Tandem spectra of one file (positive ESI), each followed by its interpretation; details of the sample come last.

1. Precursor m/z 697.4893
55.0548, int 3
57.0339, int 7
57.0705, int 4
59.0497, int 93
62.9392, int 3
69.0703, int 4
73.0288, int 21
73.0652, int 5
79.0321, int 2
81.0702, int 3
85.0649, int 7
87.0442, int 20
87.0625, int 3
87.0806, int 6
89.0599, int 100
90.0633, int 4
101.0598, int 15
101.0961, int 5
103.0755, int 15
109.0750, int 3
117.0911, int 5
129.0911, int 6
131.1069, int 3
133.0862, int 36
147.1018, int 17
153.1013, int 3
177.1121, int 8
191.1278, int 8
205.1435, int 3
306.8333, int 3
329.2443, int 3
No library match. Ranked ion formulas (unconfirmed): C39H69O10+ (score 0.82, explains 95%). If right, neutral C39H68O10, [M+H]+. By mass alone: 147.1018 C7H15O3+, 133.0862 C6H13O3+, 103.0755 C5H11O2+, 101.0598 C5H9O2+, 89.0599 C4H9O2+, 87.0442 C4H7O2+, 73.0288 C3H5O2+, 59.0497 C3H7O+. Commonly read as 133.0862 (polyethylene glycol unit), 89.0599 (polyethylene glycol unit), though other structures fit. It comes off at 6.2 min.

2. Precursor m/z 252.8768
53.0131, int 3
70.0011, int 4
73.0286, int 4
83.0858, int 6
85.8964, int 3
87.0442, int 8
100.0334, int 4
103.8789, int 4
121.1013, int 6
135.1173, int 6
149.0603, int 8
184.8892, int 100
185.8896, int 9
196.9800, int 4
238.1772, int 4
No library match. No confident formula. It comes off at 6.4 min.

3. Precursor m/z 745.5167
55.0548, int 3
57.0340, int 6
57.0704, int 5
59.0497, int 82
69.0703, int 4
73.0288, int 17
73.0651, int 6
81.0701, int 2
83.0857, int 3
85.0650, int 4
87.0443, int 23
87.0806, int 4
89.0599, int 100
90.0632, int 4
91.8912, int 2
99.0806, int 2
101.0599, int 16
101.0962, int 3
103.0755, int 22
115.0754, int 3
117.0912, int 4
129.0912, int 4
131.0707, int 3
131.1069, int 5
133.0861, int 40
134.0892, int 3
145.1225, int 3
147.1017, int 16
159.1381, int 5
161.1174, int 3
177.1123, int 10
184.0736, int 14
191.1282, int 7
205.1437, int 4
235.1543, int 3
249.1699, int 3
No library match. No confident formula. By mass alone: 147.1017 C7H15O3+, 133.0861 C6H13O3+, 103.0755 C5H11O2+, 101.0599 C5H9O2+, 89.0599 C4H9O2+, 87.0443 C4H7O2+, 73.0288 C3H5O2+, 59.0497 C3H7O+. Commonly read as 133.0861 (polyethylene glycol unit), 89.0599 (polyethylene glycol unit), though other structures fit. It comes off at 6.5 min.

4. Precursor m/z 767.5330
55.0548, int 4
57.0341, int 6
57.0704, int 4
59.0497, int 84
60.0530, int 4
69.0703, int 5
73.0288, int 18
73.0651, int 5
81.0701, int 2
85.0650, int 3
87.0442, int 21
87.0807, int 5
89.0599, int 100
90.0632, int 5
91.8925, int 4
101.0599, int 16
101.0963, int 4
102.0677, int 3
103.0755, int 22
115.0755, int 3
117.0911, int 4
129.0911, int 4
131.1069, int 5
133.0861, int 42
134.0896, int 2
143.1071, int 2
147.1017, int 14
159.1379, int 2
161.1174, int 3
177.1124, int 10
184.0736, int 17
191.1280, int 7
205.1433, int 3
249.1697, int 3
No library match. No confident formula. By mass alone: 147.1017 C7H15O3+, 133.0861 C6H13O3+, 103.0755 C5H11O2+, 101.0599 C5H9O2+, 89.0599 C4H9O2+, 87.0442 C4H7O2+, 73.0288 C3H5O2+, 59.0497 C3H7O+. Commonly read as 133.0861 (polyethylene glycol unit), 89.0599 (polyethylene glycol unit), though other structures fit. It comes off at 6.5 min.

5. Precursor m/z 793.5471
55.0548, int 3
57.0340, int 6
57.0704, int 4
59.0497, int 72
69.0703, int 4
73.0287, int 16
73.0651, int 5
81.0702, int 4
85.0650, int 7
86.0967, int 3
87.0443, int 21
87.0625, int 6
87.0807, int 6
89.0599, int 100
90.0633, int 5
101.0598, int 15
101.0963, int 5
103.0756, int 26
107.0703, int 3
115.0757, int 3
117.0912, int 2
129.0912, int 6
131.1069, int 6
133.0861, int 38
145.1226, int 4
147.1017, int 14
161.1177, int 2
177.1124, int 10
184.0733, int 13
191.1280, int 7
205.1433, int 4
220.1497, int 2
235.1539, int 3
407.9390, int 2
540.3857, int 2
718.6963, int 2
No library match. No confident formula. By mass alone: 147.1017 C7H15O3+, 133.0861 C6H13O3+, 103.0756 C5H11O2+, 101.0598 C5H9O2+, 89.0599 C4H9O2+, 87.0443 C4H7O2+, 73.0287 C3H5O2+, 59.0497 C3H7O+. Commonly read as 133.0861 (polyethylene glycol unit), 89.0599 (polyethylene glycol unit), though other structures fit. It comes off at 6.6 min.

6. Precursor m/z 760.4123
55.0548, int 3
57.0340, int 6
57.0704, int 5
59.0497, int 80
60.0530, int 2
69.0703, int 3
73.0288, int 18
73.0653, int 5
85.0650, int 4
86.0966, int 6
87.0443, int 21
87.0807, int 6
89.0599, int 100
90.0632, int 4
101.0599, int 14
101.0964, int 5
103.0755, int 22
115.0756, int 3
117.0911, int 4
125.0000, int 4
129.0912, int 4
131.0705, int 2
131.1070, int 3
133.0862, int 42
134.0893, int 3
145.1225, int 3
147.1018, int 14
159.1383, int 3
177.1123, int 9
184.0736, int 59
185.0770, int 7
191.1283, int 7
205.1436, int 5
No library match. No confident formula. By mass alone: 147.1018 C7H15O3+, 133.0862 C6H13O3+, 103.0755 C5H11O2+, 101.0599 C5H9O2+, 89.0599 C4H9O2+, 87.0443 C4H7O2+, 73.0288 C3H5O2+, 59.0497 C3H7O+. Commonly read as 133.0862 (polyethylene glycol unit), 89.0599 (polyethylene glycol unit), though other structures fit. It comes off at 6.8 min.

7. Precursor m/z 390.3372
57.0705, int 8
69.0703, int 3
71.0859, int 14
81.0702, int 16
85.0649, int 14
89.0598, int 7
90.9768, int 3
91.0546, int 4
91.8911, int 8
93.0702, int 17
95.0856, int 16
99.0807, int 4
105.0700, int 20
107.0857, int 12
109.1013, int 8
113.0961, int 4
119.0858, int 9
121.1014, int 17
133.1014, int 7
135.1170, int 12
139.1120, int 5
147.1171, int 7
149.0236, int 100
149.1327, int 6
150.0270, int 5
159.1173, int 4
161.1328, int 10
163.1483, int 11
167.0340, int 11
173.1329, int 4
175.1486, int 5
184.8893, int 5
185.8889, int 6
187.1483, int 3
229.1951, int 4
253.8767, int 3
Best ion formula, uncertain: C25H44NO2+. This scan alone may not settle the call. It comes off at 6.8 min.

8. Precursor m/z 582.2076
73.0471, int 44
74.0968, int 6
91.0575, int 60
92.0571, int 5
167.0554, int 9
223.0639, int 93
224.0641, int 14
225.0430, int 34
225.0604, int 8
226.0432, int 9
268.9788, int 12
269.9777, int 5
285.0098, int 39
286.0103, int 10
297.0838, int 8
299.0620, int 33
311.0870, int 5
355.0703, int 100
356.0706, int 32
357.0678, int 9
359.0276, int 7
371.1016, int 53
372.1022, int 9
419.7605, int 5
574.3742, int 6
Reads as siloxane background ion. It comes off at 6.8 min.

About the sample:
MS platform: Q Exactive
Method: C18 positive mode DDA Q Exactive
Run type: blank
Dataset: Maternal Infant Mouse Antibiotics
Repository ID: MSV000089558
